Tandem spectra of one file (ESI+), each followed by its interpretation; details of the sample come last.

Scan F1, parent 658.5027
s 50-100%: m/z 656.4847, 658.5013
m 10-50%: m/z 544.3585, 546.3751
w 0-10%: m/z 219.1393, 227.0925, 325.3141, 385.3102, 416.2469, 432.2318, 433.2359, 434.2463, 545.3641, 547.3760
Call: Ion formula probably C38H69NNaO6+. This ion alone may not settle the call. Elutes at 629 s.

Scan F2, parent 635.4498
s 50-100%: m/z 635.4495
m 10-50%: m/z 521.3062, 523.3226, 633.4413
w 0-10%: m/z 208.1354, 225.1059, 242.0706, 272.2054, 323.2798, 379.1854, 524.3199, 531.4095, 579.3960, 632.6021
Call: Ion formula probably C35H64NaO8+. This ion alone may not settle the call. Elutes at 610 s.

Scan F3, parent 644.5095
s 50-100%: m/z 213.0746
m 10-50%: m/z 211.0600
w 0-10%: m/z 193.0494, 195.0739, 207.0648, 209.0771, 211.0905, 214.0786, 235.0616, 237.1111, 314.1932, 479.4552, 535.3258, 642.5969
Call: Ion formula probably C36H70NO8+. A better scan would help confirm this. Estimated probability 0.69. Elutes at 619 s.
Annotated peaks: 237.1111 = C13H17O4+; 213.0746 = C10H13O5+; 211.0600 = C10H11O5+; 207.0648 = C11H11O4+; 193.0494 = C10H9O4+

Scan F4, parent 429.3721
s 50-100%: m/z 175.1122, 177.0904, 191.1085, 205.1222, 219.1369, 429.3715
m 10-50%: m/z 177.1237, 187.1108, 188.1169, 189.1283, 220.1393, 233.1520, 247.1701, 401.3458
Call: Ion formula C29H49O2+; adduct and structure open. Elutes at 603 s.

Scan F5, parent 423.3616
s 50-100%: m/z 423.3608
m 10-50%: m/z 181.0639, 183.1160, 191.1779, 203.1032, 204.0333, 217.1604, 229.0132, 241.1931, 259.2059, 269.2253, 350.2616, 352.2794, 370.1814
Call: Ion formula probably C30H47O+. Elutes at 605 s.

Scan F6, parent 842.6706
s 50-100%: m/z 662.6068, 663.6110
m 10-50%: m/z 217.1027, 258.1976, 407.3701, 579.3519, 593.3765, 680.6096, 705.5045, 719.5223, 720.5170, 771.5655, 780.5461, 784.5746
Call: Ion C48H92NO10+, likely [M+H]+ of C48H91NO10; structure open. Elutes at 622 s.

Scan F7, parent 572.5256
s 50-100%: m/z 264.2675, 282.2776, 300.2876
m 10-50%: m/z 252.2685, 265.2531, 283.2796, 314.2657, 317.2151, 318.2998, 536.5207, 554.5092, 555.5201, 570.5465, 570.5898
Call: A weak lead: Cer 34:0;O4, C34H69NO5, [M+H]+. Elutes at 609 s.

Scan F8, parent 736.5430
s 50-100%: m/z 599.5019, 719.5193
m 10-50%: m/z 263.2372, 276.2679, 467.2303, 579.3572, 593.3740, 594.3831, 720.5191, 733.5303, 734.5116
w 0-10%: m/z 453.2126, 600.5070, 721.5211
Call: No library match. Ranked ion formulas (unconfirmed): C39H75N3NaO8+ (score 0.85, explains 63%). If right, neutral C39H75N3O8, [M+Na]+. Assuming C39H75N3NaO8+: assigned ions: 719.5193 C39H72N2NaO8+, 599.5019 C37H68NaO4+, 593.3740 C30H54N2NaO8+, 276.2679 C19H34N+, 263.2372 C18H31O+. Elutes at 613 s.

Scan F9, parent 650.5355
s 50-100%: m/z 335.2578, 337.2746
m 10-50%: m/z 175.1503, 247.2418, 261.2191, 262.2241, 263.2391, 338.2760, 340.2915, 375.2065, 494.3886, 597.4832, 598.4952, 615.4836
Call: Ion formula probably C39H72NO6+. Elutes at 597 s.
Annotated peaks: 598.4952 = C39H66O4+•; 337.2746 = C21H37O3+; 335.2578 = C21H35O3+; 247.2418 = C18H31+

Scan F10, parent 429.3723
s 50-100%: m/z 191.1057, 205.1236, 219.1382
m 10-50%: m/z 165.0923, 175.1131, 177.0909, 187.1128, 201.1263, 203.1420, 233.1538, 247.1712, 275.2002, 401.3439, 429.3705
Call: Ion formula C29H49O2+; adduct and structure open. A better scan would help confirm this. Estimated probability 0.94. Elutes at 604 s.
Annotated peaks: 429.3705 = precursor; 275.2002 = C18H27O2+; 233.1538 = C15H21O2+; 219.1382 = C14H19O2+; 203.1420 = C14H19O+; 201.1263 = C14H17O+; 191.1057 = C12H15O2+; 177.0909 = C11H13O2+

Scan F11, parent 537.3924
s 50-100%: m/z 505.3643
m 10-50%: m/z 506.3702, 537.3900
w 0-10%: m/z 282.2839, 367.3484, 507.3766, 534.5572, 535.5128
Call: Ion formula probably C33H54NaO4+. Estimated probability 0.62. Elutes at 608 s.
Annotated peaks: 537.3900 = precursor; 505.3643 = C32H50NaO3+ (loss of CH4O)

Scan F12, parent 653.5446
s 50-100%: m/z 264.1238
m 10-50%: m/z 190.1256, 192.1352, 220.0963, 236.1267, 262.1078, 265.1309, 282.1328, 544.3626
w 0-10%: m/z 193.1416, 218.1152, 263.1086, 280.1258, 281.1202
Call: Ion formula probably C38H73N2O6+. This ion alone may not settle the call. Estimated probability 0.59. Elutes at 629 s.
Annotated peaks: 282.1328 = C14H20NO5+; 265.1309 = C14H19NO4+•; 264.1238 = C14H18NO4+; 262.1078 = C14H16NO4+; 220.0963 = C12H14NO3+

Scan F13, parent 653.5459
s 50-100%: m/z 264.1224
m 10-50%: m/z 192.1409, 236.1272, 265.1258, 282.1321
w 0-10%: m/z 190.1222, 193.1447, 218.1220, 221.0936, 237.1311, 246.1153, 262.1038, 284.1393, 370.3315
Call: Ion formula probably C38H73N2O6+. This ion alone may not settle the call. Estimated probability 0.71. Elutes at 631 s.
Annotated peaks: 282.1321 = C14H20NO5+; 264.1224 = C14H18NO4+; 236.1272 = C13H18NO3+; 190.1222 = C12H16NO+

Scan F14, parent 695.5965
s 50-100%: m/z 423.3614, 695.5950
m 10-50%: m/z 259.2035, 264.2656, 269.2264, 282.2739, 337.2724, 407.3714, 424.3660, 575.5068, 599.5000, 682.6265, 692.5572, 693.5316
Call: Ion formula probably C46H79O4+. Elutes at 606 s.

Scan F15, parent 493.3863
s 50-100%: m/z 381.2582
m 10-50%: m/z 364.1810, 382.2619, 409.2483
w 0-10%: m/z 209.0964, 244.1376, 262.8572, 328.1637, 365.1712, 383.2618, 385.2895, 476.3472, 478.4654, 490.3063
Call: Ion formula probably C28H54NaO5+. A better scan would help confirm this. Elutes at 630 s.

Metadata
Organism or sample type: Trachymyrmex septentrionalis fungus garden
Mass spectrometer: maXis
Material: fungus garden
Extract: dichloromethane/methanol
Method: C18 reversed phase, ESI, maXis Q-TOF
Title: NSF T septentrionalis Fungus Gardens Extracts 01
